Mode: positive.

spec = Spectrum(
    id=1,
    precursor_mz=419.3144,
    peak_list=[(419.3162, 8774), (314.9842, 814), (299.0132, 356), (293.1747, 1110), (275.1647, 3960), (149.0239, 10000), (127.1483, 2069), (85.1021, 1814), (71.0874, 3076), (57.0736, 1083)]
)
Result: [M+H]+ of C26H42O4; probably Diisononyl phthalate, CC(C)CCCCCCOC(=O)c1ccccc1C(=O)OCCCCCCC(C)C or a near isomer. Likely class: Benzene and substituted derivatives. Confidence 0.76. Retention 4.8 min.
Possible structures for C26H42O4 [M+H]+ (probability): Diisononyl phthalate, CC(C)CCCCCCOC(=O)c1ccccc1C(=O)OCCCCCCC(C)C (0.76) | Bis(3,5,5-trimethylhexyl) phthalate, CC(CCOC(=O)c1ccccc1C(=O)OCCC(C)CC(C)(C)C)CC(C)(C)C (0.08) | none of these (0.16)
Peaks: 85.1021 C6H13+ | 127.1483 C9H19+ | 149.0239 C8H5O3+ | 275.1647 C17H23O3+ | 293.1747 C17H25O4+ | 419.3162 C26H43O4+ (precursor)

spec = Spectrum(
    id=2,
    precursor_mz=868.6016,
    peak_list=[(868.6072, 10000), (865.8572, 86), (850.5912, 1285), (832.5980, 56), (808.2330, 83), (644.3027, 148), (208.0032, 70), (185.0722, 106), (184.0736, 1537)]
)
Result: A weak lead: PC 40:6;O2, C48H84NO10P, [M+H]+. The selected precursor is its M+2 isotope peak. Confidence 0.55. Retention 4.8 min.

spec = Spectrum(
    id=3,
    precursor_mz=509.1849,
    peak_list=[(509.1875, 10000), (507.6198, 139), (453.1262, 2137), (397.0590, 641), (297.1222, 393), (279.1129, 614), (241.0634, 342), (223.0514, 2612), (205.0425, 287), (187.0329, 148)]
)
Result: Likely metal adduct ion. Confidence 0.66. Retention 4.7 min.

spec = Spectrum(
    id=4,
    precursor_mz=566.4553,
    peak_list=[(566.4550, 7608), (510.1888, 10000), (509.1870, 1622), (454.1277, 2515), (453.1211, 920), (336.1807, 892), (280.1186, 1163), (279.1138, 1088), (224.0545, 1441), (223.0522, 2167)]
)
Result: Tentative composition C30H65NO6P+. Retention 4.7 min.

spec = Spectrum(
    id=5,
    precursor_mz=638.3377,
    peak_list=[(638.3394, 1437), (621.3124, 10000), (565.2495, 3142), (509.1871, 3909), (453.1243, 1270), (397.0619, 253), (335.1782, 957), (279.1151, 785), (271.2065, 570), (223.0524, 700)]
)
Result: Tentative composition C33H54NO7P2+. Confidence 0.59. Retention 4.7 min.
Possible structures for C33H50O7P2 [M+NH4]+ (probability): CC(C)(C)c1ccc(OP2OCC3(CO2)COP(=O)(Oc2ccc(C(C)(C)C)cc2C(C)(C)C)OC3)c(C(C)(C)C)c1 (0.39) | none of these (0.61)
Peaks: 223.0524 C11H12O3P+ | 271.2065 C19H27O+ | 279.1151 C15H20O3P+ | 453.1243 C21H27O7P2+ | 509.1871 C25H35O7P2+ | 565.2495 C29H43O7P2+ (loss of C4H11N) | 621.3124 C33H51O7P2+ (loss of NH3) | 638.3394 C33H54NO7P2+ (precursor)

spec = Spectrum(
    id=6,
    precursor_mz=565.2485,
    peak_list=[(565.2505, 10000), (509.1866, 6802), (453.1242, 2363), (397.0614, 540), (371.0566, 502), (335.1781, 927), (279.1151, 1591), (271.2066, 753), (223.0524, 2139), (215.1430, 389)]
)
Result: Tentative composition C29H43O7P2+. Confidence 0.58. Retention 4.7 min.
Peaks: 215.1430 C15H19O+ | 223.0524 C11H12O3P+ | 271.2066 C19H27O+ | 279.1151 C15H20O3P+ | 397.0614 C17H19O7P2+ | 453.1242 C21H27O7P2+ | 509.1866 C25H35O7P2+ (loss of C4H8) | 565.2505 C29H43O7P2+ (precursor)

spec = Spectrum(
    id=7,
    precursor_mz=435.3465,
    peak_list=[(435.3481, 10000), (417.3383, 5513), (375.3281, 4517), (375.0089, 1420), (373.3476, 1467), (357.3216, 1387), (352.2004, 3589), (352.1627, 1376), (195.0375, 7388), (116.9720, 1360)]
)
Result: Tentative composition C27H47O4+. Retention 4.9 min.

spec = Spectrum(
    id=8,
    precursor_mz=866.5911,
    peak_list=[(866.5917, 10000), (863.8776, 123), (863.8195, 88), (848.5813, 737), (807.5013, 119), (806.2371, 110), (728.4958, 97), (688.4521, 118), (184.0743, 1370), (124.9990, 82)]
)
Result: Likely the lipid PC 40:6;O2 (C48H84NO10P, [M+H]+). Confidence 0.79. Retention 4.8 min.
Peaks: 124.9990 C2H6O4P+ | 184.0743 C5H15NO4P+ | 688.4521 C36H67NO9P+ | 848.5813 C48H83NO9P+ (loss of H2O) | 866.5917 C48H85NO10P+ (precursor)

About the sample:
Study organism: Homo sapiens/Rattus norvegicus
Run details: method: QTOF positive mode
Title: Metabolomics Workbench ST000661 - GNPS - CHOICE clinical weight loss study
